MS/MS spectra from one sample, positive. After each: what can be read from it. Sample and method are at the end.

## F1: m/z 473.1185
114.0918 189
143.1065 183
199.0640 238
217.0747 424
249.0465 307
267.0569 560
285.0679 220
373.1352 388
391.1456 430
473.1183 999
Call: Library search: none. Ranked ion formulas (unconfirmed): C23H20ClF2N4O3+ (score 0.24, explains 89%); C23H25N2O5S2+ (score 0.11, explains 87%). Low-mass fragments fit 114.0918 C6H12NO+. RT = 1.0 min

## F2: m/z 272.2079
87.0558 44 C3H7N2O+
100.1124 157 C6H14N+
113.0711 508 C5H9N2O+
114.0915 116 C6H12NO+
117.1387 191 C6H17N2+
130.0975 999 C5H12N3O+
131.1014 59
143.1177 86 C7H15N2O+
156.0766 189 C6H10N3O2+
272.2077 365 C12H26N5O2+ precursor
Call: Best ion formula, uncertain: C12H26N5O2+. RT = 1.1 min

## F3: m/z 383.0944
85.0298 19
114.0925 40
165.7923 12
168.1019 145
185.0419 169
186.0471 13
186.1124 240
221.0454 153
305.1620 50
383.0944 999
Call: Ion C15H20NaO10+, likely [M+Na]+ of C15H20O10; structure open. RT = 1.1 min

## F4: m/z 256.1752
89.0602 999 C4H9O2+ from *CCOCCO
90.0636 46
123.1169 165 C9H15+
133.0859 693
134.0891 61
151.0962 58 C6H15O4+ from *OCCOCCOCCO
177.1123 97 C8H17O4+ from *CCOCCOCCOCCO
216.0541 90
239.1486 779 C10H23O6+ (loss of NH3)
240.1520 106
Call: Likely pentaethylene glycol, OCCOCCOCCOCCOCCO (C10H22O6, [M+NH4]+). Class: Organooxygen compounds. RT = 1.1 min.
Candidates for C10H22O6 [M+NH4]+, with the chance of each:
  pentaethylene glycol, OCCOCCOCCOCCOCCO: 0.89
  none of these: 0.11

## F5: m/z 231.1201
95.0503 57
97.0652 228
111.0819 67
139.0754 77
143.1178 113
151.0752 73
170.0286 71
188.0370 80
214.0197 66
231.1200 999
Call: Best ion formula, uncertain: C9H20NaO5+. Another ion of the same compound would help confirm this. RT = 1.1 min

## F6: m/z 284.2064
89.0602 551 C4H9O2+
90.0636 41
103.0393 62 C4H7O3+
133.0859 521
134.0894 46
151.0963 44 C6H15O4+
177.1120 100
195.1226 40
239.1487 999 C10H23O6+ (loss of C2H7N)
240.1520 155
Call: [M+NH4]+ of C12H26O6; best candidate, uncertain: 3,6,9,12,15-Pentaoxaheptadecan-1-ol, CCOCCOCCOCCOCCOCCO. Class: Organooxygen compounds. RT = 1.1 min.
Candidates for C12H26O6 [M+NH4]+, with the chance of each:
  3,6,9,12,15-Pentaoxaheptadecan-1-ol, CCOCCOCCOCCOCCOCCO: 0.55
  none of these: 0.45

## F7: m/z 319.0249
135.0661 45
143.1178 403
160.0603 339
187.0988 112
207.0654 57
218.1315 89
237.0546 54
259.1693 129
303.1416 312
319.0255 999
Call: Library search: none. No formula scored well. RT = 1.1 min

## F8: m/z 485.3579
84.0812 76 C5H10N+ tetrahydropyridinium (piperidine type)
102.0917 999 C5H12NO+
103.0961 62
123.1172 83 C9H15+
128.1084 59
184.1695 389 C11H22NO+ from *C1CC(C)(C)N(CCO)C(C)(C)C1
202.1103 85
302.1964 151 C15H28NO5+ from *OC(=O)CCC(=O)OC1CC(C)(C)N(CCO)C(C)(C)C1
385.2761 57 C25H37O3+
485.3581 977 C26H49N2O6+ precursor
Call: Likely CC1(C)CC(OC(=O)CCC(=O)OC2CC(C)(C)N(CCO)C(C)(C)C2)CC(C)(C)N1CCO (C26H48N2O6, [M+H]+). Class: Piperidines. RT = 1.1 min.
Candidates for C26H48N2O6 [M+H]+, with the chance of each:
  CC1(C)CC(OC(=O)CCC(=O)OC2CC(C)(C)N(CCO)C(C)(C)C2)CC(C)(C)N1CCO: 0.71
  CCON1C(C)(C)CC(OC(=O)CCC(=O)OC2CC(C)(C)N(OCC)C(C)(C)C2)CC1(C)C: 0.04
  none of these: 0.25

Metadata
Source given for the study: environmental samples
Instrument: Q Exactive
Study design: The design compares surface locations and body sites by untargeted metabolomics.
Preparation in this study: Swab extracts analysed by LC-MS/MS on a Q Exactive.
Area: driver
Material: car surface swab
Project: MS Human habitat Group 3
Keywords: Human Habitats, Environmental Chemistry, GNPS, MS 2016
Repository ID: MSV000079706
